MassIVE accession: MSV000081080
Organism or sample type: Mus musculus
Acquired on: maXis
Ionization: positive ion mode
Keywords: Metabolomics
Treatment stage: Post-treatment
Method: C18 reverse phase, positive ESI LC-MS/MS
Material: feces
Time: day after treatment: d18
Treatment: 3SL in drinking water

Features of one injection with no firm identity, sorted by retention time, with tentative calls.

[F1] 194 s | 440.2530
strong (>30%): 206.117 [C12H16NO2+] 204.099 [C7H14N3O4+] 187.144 [C9H19N2O2+] 147.044 [C9H7O2+]
medium (5-30%): 438.239 351.138 350.137 324.159 [C20H22NO3+] 294.215 [C16H28N3O2+] 292.202 [C16H26N3O2+] 292.099 277.189 [C16H25N2O2+] 251.068 229.156 218.116 [C13H16NO2+] 216.141 215.138 [C10H19N2O3+] 156.077 [C6H10N3O2+] 148.046 142.120 132.065 [C5H10NO3+] 129.102 [C6H13N2O+] 120.081 [C8H10N+] 119.049 [C8H7O+] 116.072 [C5H10NO2+] 110.069 107.050 [C7H7O+] 86.097 [C5H12N+]
Ion C25H34N3O4+, likely [M+H]+ of C25H33N3O4; structure open. Estimated probability 0.83.
Structure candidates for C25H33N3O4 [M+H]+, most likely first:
O=C(C=Cc1ccc(O)cc1)NCCCCNCCCNC(=O)CCc1ccc(O)cc1 (in silico), p=0.14
NCCCNCCCCN(C(=O)C=Cc1ccc(O)cc1)C(=O)CCc1ccc(O)cc1 (in silico), p=0.03
something else, p=0.83

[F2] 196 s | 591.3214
strong (>30%): 422.227 392.216 345.163 327.155 [C15H23N2O6+] 317.170 [C14H25N2O6+] 309.143 [C15H21N2O5+] 299.159 [C14H23N2O5+] 281.147 [C14H21N2O4+] 279.134 [C14H19N2O4+] 251.137 [C13H19N2O3+] 229.154 [C11H21N2O3+] 204.086 [C8H14NO5+] 116.070 [C5H10NO2+]
medium (5-30%): 458.247 [C21H36N3O8+] 440.238 [C21H34N3O7+] 346.165 335.182 300.160 282.150 280.133 [C18H18NO2+] 263.136 222.097 [C8H16NO6+] 217.080 [C8H13N2O5+] 201.122 [C9H17N2O3+] 197.128 [C10H17N2O2+] 185.123 173.126 155.118 [C8H15N2O+]
Ion C26H47N4O11+, likely [M+H]+ of C26H46N4O11; structure open. Estimated probability 0.73.

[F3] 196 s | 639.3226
strong (>30%): 440.217 323.159 [C16H23N2O5+] 295.164 [C15H23N2O4+] 293.148 [C15H21N2O4+] 279.133 [C14H19N2O4+] 265.154 [C14H21N2O3+] 263.138 [C14H19N2O3+] 120.080 [C8H10N+] 116.070 [C5H10NO2+]
medium (5-30%): 470.228 441.220 341.169 331.185 [C15H27N2O6+] 313.174 [C15H25N2O5+] 296.167 294.153 281.147 269.147 266.158 264.141 253.153 [C13H21N2O3+] 251.137 [C13H19N2O3+] 250.125 239.137 [C12H19N2O3+] 218.101 [C9H16NO5+] 211.144 [C11H19N2O2+] 200.091 [C9H14NO4+] 187.143 [C9H19N2O2+]
Tentative composition C30H47N4O11+. Estimated probability 0.64.
Structure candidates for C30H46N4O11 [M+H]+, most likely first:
CC(C)CC(NC(=O)C(NCC(=O)C(O)C(O)C(O)CO)C(C)O)C(=O)NC(Cc1ccccc1)C(=O)N1CCCC1C(=O)O (in silico), p=0.14
something else, p=0.86

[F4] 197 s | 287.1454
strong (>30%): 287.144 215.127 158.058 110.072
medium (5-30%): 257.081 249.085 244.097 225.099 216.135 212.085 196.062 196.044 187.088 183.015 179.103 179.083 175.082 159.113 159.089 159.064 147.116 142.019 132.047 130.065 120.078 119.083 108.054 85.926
Tentative composition C12H24NaO6+. A better scan would help confirm this. Much of the strong signal is not assigned to this ion.

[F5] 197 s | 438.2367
strong (>30%): 323.090 256.059 [C14H10NO4+] 204.101 [C12H14NO2+] 201.054 [C12H9O3+] 147.043 [C9H7O2+]
medium (5-30%): 423.162 422.158 394.164 324.093 315.133 [C17H19N2O4+] 299.106 298.106 [C17H16NO4+] 297.112 [C18H17O4+] 296.106 294.214 292.200 [C16H26N3O2+] 291.062 277.189 [C16H25N2O2+] 275.175 [C16H23N2O2+] 257.062 206.116 [C12H16NO2+] 205.103 203.118 [C12H15N2O+] 202.058 148.047 120.082 119.048
weak (<5%): 263.068 [C17H11O3+]
[M+H]+ of C25H31N3O4; a weak lead is Dicoumaroyl Spermidine, O=C(C=Cc1ccc(O)cc1)NCCCCNCCCNC(=O)C=Cc1ccc(O)cc1 or something close to it. Estimated probability 0.57.
Structure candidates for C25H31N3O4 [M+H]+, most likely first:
Dicoumaroyl Spermidine, O=C(C=Cc1ccc(O)cc1)NCCCCNCCCNC(=O)C=Cc1ccc(O)cc1, p=0.26
O=C1CC(c2ccc(O)cc2)NCCCN(C(=O)C=Cc2ccc(O)cc2)CCCCN1, p=0.11
O=C1CC(c2ccc(O)cc2)NCCCCN(C(=O)C=Cc2ccc(O)cc2)CCCN1 (in silico), p=0.03
something else, p=0.60

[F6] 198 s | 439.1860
strong (>30%): 323.090 [C19H15O5+] 256.059 [C14H10NO4+] 201.054 [C12H9O3+]
medium (5-30%): 439.185 [C24H27N2O6+ (precursor)] 423.163 422.158 [C24H24NO6+] 395.167 394.161 [C23H24NO5+] 324.093 309.112 [C19H17O4+] 298.107 [C17H16NO4+] 297.111 [C18H17O4+] 296.103 291.064 [C18H11O4+] 282.086 265.085 [C17H13O3+] 257.065 206.117 [C12H16NO2+] 204.100 [C12H14NO2+] 202.058 147.043 [C9H7O2+] 119.048 [C8H7O+]
weak (<5%): 299.112 294.213 292.201 277.187 203.117 [C12H15N2O+] 201.122 [C9H17N2O3+]
Ion C24H27N2O6+, likely [M+H]+ of C24H26N2O6; structure open. Estimated probability 0.71.

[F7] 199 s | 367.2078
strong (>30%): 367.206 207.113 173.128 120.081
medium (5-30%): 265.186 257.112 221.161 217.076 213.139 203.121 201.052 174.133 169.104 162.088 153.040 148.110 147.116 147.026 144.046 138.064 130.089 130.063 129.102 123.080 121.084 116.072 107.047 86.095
By mass alone: 147.116 C11H15+, 120.081 C8H10N+, 86.095 C5H12N+. Commonly read as 120.081 (phenylalanine immonium), 86.095 (leucine or isoleucine immonium), though other structures fit.

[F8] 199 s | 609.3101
strong (>30%): 609.306 [C29H45N4O10+ (precursor)] 311.158 [C15H23N2O5+] 293.150 [C15H21N2O4+] 283.165 [C14H23N2O4+] 265.154 [C14H21N2O3+] 263.137 [C14H19N2O3+] 120.082 [C8H10N+] 116.071 [C5H10NO2+]
medium (5-30%): 607.314 555.278 [C29H39N4O7+] 440.221 [C17H34N3O10+] 301.174 [C14H25N2O5+] 294.146 281.148 [C14H21N2O4+] 266.159 264.143 259.145 [C15H19N2O2+] 249.121 [C13H17N2O3+] 239.140 [C12H19N2O3+] 235.112 [C17H15O+] 221.127 [C12H17N2O2+] 215.138 [C10H19N2O3+] 213.083 [C4H13N4O6+] 187.145 [C9H19N2O2+] 159.117 [C12H15+] 147.079 136.075 [C8H10NO+] 86.097 [C5H12N+]
Tentative composition C29H45N4O10+. Estimated probability 0.52.

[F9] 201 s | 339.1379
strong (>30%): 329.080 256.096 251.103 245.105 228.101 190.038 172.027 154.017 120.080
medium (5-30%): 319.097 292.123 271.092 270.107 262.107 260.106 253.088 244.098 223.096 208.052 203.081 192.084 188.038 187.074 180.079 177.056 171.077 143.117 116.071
By mass alone: 116.071 C5H10NO2+. Formula candidates: C16H23N2O4S+ (91% of fragment height).

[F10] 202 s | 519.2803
strong (>30%): 263.139 [C14H19N2O3+] 239.138 [C12H19N2O3+] 229.155 [C11H21N2O3+] 211.143 [C11H19N2O2+] 120.081 [C8H10N+] 116.070 [C5H10NO2+]
medium (5-30%): 425.241 277.191 [C16H25N2O2+] 258.149 [C16H20NO2+] 257.149 [C12H21N2O4+] 240.141 212.148 206.117 [C12H16NO2+] 183.150 [C10H19N2O+] 121.083 86.098
weak (<5%): 519.276 [C26H39N4O7+ (precursor)] 386.204 310.171 264.145 [C11H22NO6+] 230.157 221.127 207.120 167.116 156.075 146.099 129.100 107.049
Ion C26H39N4O7+, likely [M+H]+ of C26H38N4O7; structure open. Class: Carboxylic acids and derivatives. Estimated probability 0.89.

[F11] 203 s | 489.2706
strong (>30%): 227.138 [C11H19N2O3+] 199.144 [C10H19N2O2+] 120.080 [C8H10N+] 116.071 [C5H10NO2+]
medium (5-30%): 263.138 [C14H19N2O3+] 200.146 171.148 [C9H19N2O+] 145.061 [C5H9N2O3+] 121.085 98.097 [C6H12N+]
weak (<5%): 264.143 231.134 [C10H19N2O4+] 228.142 217.085 213.122 184.071 181.135 172.149 155.117 [C8H15N2O+] 142.121 136.077 130.087 118.049 113.073 110.072 99.099 88.075 86.098
Tentative composition C25H37N4O6+. Estimated probability 0.64.

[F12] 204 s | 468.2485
strong (>30%): 234.112 [C13H16NO3+] 204.101 [C12H14NO2+] 177.054 [C10H9O3+] 147.043 [C9H7O2+] 145.028 [C9H5O2+]
medium (5-30%): 468.247 [C26H34N3O5+ (precursor)] 323.212 322.211 [C17H28N3O3+] 305.184 [C17H25N2O3+] 293.204 292.201 [C16H26N3O2+] 275.175 [C16H23N2O2+] 235.115 221.126 [C12H17N2O2+] 205.105 178.057 148.046 136.075 [C8H10NO+] 120.081 [C8H10N+] 117.034 [C8H5O+]
weak (<5%): 304.204 203.118 [C12H15N2O+] 197.132 149.057 146.031 129.103 119.049 [C8H7O+] 116.071 [C5H10NO2+]
[M+H]+ of C26H33N3O5; a weak lead is COc1cc(C=CC(=O)NCCCCN(CCCN)C(=O)C=Cc2ccc(O)cc2)ccc1O or something close to it. Class: Cinnamic acids and derivatives. Estimated probability 0.53.
Structure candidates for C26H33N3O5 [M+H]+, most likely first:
COc1cc(C=CC(=O)NCCCCN(CCCN)C(=O)C=Cc2ccc(O)cc2)ccc1O, p=0.12
COc1cc(C=CC(=O)NCCCCNCCCNC(=O)C=Cc2ccc(O)cc2)ccc1O, p=0.11
COc1cc(C=CC(=O)N(CCCCN)CCCNC(=O)C=Cc2ccc(O)cc2)ccc1O, p=0.10
COc1cc(C=CC(=O)NCCCNCCCCNC(=O)C=Cc2ccc(O)cc2)ccc1O, p=0.05
something else, p=0.62

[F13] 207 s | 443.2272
strong (>30%): 443.227 [C23H31N4O5+ (precursor)] 441.214 285.111 [C17H17O4+] 267.101 [C17H15O3+] 251.137 [C13H19N2O3+] 225.091 [C15H13O2+] 187.145 [C9H19N2O2+] 157.109 [C6H13N4O+] 120.081 [C8H10N+] 116.070 [C5H10NO2+] 114.102 [C5H12N3+] 98.059 [C5H8NO+]
medium (5-30%): 384.177 [C22H26NO5+] 277.083 [C13H13N2O5+] 244.091 [C9H14N3O5+] 239.090 226.093 224.084 197.128 [C10H17N2O2+] 188.146 185.163 [C10H21N2O+] 166.052 156.076 [C6H10N3O2+] 131.049 [C9H7O+] 130.064 [C9H8N+] 110.071 [C5H8N3+] 107.051 86.097 [C5H12N+]
Tentative composition C23H31N4O5+. A better scan would help confirm this. Estimated probability 0.74.

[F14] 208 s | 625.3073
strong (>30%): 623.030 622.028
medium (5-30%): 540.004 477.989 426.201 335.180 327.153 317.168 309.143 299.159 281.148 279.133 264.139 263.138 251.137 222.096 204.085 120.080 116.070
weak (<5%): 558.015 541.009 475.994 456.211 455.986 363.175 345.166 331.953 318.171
Ion C29H45N4O11+, likely [M+H]+ of C29H44N4O11; structure open. Much of the strong signal is not assigned to this ion.

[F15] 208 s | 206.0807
strong (>30%): 146.060 [C9H8NO+] 128.049 [C9H6N+]
medium (5-30%): 147.062 132.045 [C8H6NO+] 129.052 118.065 [C8H8N+] 104.051
weak (<5%): 148.065 133.045
[M+H]+ of C11H11NO3; best candidate, uncertain: Methyl oxindole-3-acetate, COC(=O)CC1C(=O)Nc2ccccc21. Class: Indoles and derivatives. Estimated probability 0.69.
Structure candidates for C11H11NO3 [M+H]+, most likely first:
Methyl oxindole-3-acetate, COC(=O)CC1C(=O)Nc2ccccc21, p=0.69
2-(4-oxo-2,3-dihydro-1H-quinolin-2-yl)acetic acid, O=C(O)CC1CC(=O)c2ccccc2N1, p=0.04
something else, p=0.27

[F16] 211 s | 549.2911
strong (>30%): 263.138 [C14H19N2O3+] 259.165 [C12H23N2O4+] 239.175 [C13H23N2O2+] 146.081 [C6H12NO3+] 116.071 [C5H10NO2+]
medium (5-30%): 288.162 287.159 [C13H23N2O5+] 267.168 [C14H23N2O3+] 264.141 260.167 257.184 [C13H25N2O3+] 241.153 [C12H21N2O3+] 240.178 235.107 [C12H15N2O3+] 213.159 [C11H21N2O2+] 207.112 [C11H15N2O2+] 166.048 147.084 144.103 [C7H14NO2+] 120.081 [C8H10N+] 100.076 [C5H10NO+]
weak (<5%): 434.228 334.173 269.149 215.134 126.091 [C7H12NO+] 121.084 86.097
Tentative composition C27H41N4O8+. Estimated probability 0.63.

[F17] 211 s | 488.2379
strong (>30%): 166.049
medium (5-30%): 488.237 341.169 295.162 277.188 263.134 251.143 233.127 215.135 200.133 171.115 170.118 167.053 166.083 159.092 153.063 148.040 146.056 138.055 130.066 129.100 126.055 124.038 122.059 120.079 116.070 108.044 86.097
By mass alone: 138.055 C7H8NO2+, 130.066 C9H8N+, 116.070 C5H10NO2+, 86.097 C5H12N+.

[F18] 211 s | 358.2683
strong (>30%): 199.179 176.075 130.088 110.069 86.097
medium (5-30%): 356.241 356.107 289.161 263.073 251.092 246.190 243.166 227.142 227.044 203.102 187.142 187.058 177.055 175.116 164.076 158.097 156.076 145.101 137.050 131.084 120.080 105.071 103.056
Tentative composition C18H36N3O4+. A better scan would help confirm this.

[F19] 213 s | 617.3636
strong (>30%): 244.129 [C10H18N3O4+]
medium (5-30%): 540.003 357.211 261.158 [C15H21N2O2+] 261.041 245.130 234.167 233.164 [C14H21N2O+] 227.102 147.076 [C5H11N2O3+] 120.080 [C8H10N+] 86.097 [C5H12N+]
weak (<5%): 477.990 455.986 431.137 415.966 413.124 374.238 358.216 313.175 262.163 243.030 229.153 [C11H21N2O3+] 198.125 183.152 159.091 130.051 116.071
Ion C31H49N6O7+, likely [M+H]+ of C31H48N6O7; structure open. Class: Polypeptides. Estimated probability 0.85.
